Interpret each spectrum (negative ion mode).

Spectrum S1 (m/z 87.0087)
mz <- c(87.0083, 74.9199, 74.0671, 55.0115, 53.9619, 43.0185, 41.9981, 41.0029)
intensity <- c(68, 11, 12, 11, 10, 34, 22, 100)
ion <- c("C3H3O3- precursor", NA, NA, NA, NA, "C2H3O- (loss of CO2)", NA, "C2HO- (loss of CH2O2)")
ID: The ion is C3H3O3-. A better scan would help confirm this. Estimated probability 0.98. RT = 325 s CE 35.

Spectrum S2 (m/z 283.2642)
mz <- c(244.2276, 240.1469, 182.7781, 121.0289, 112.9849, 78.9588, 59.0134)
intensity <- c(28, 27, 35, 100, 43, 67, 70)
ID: C18H35O2-; most likely C18H36O2 as [M-H]-. No structure assigned. Some main peaks are unassigned, so the spectrum may be mixed. RT = 325 s CE 35.

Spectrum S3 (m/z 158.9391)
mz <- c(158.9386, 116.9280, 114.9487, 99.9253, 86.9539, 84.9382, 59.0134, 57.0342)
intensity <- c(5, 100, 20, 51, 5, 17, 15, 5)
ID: Likely inorganic or metal-containing ion. Estimated probability 0.80. RT = 325 s CE 35.

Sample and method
Organism: Homo sapiens
Instrument: Thermo Orbitrap Fusion Lumos Tribrid
This injection: time: day 28 after CAR T infusion; material: bone marrow serum; clinical group: leukemia, long-term responder to CD19 CAR T therapy; treatment: CD19 CAR T cell therapy; method: HILIC negative; sample source: Bone marrow serum
Study: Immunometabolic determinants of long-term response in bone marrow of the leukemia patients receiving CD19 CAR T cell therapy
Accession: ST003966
